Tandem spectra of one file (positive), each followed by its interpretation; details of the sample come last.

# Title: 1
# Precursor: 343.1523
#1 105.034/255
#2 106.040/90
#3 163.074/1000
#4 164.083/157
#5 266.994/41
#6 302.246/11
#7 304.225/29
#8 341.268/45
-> Tentatively Di(propylene glycol) dibenzoate, CC(COCC(C)OC(=O)c1ccccc1)OC(=O)c1ccccc1 (C20H22O5, [M+H]+). Likely class: Benzene and substituted derivatives. Retention 416 s.
Peaks:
- m/z 105.034 C7H5O+
- m/z 163.074 C10H11O2+
Chance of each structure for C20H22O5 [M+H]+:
- Di(propylene glycol) dibenzoate, CC(COCC(C)OC(=O)c1ccccc1)OC(=O)c1ccccc1 61%
- 2-(2-benzoyloxypropoxy)propyl benzoate, CC(COC(=O)c1ccccc1)OCC(C)OC(=O)c1ccccc1 11%
- 3-(3-benzoyloxypropoxy)propyl benzoate, O=C(OCCCOCCCOC(=O)c1ccccc1)c1ccccc1 10%
- 2-(1-benzoyloxypropan-2-yloxy)propyl benzoate, CC(COC(=O)c1ccccc1)OC(C)COC(=O)c1ccccc1 9%
- not listed 9%

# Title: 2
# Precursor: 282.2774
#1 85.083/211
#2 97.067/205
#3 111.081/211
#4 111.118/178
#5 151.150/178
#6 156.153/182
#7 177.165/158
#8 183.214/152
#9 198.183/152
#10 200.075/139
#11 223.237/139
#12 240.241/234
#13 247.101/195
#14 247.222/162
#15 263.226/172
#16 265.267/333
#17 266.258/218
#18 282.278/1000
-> Tentative composition C18H36NO+. This scan alone may not settle the call. Retention 434 s.

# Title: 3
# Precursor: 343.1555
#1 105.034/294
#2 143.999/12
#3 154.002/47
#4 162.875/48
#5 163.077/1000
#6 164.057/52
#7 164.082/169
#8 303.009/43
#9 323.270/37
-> Tentatively Di(propylene glycol) dibenzoate, CC(COCC(C)OC(=O)c1ccccc1)OC(=O)c1ccccc1 (C20H22O5, [M+H]+). Retention 414 s.
Peaks:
- m/z 105.034 C7H5O+
- m/z 163.077 C10H11O2+
Chance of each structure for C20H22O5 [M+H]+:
- Di(propylene glycol) dibenzoate, CC(COCC(C)OC(=O)c1ccccc1)OC(=O)c1ccccc1 61%
- 2-(2-benzoyloxypropoxy)propyl benzoate, CC(COC(=O)c1ccccc1)OCC(C)OC(=O)c1ccccc1 11%
- 3-(3-benzoyloxypropoxy)propyl benzoate, O=C(OCCCOCCCOC(=O)c1ccccc1)c1ccccc1 10%
- 2-(1-benzoyloxypropan-2-yloxy)propyl benzoate, CC(COC(=O)c1ccccc1)OC(C)COC(=O)c1ccccc1 9%
- not listed 9%

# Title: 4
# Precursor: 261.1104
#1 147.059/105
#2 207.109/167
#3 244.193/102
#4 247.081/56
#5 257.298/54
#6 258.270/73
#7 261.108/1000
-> The ion is C13H18NaO4+. Another ion of the same compound would help confirm this. Retention 405 s.

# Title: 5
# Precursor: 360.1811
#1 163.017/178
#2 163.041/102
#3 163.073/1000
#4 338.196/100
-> The ion is C20H26NO5+. This scan alone may not settle the call. Some main peaks are unassigned, so the spectrum may be mixed. Retention 416 s.

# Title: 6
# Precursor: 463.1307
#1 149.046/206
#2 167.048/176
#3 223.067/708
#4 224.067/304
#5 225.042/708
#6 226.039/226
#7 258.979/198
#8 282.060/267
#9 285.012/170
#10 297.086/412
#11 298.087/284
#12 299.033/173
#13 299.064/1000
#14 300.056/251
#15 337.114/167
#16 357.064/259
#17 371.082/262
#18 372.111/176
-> No confident formula. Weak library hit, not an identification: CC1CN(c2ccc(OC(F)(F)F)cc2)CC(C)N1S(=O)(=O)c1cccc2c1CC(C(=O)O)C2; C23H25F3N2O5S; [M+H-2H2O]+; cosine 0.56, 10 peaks. Retention 421 s.

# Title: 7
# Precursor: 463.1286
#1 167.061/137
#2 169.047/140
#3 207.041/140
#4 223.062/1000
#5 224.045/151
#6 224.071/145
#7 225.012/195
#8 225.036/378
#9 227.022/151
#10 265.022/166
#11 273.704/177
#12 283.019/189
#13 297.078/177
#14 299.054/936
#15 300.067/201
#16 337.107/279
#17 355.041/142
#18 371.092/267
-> Formula candidates: C16H23N4O12+ (score 0.11, explains 96%). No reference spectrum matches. Retention 422 s.

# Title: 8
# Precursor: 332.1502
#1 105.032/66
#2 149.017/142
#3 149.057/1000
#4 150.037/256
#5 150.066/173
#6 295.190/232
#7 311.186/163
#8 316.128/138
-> The ion is C18H22NO5+. This scan alone may not settle the call. Some main peaks are unassigned, so the spectrum may be mixed. Retention 419 s.

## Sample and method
Instrument: maXis
Run details: run type: blank; method: reverse phase C18, positive ESI, maXis II
Data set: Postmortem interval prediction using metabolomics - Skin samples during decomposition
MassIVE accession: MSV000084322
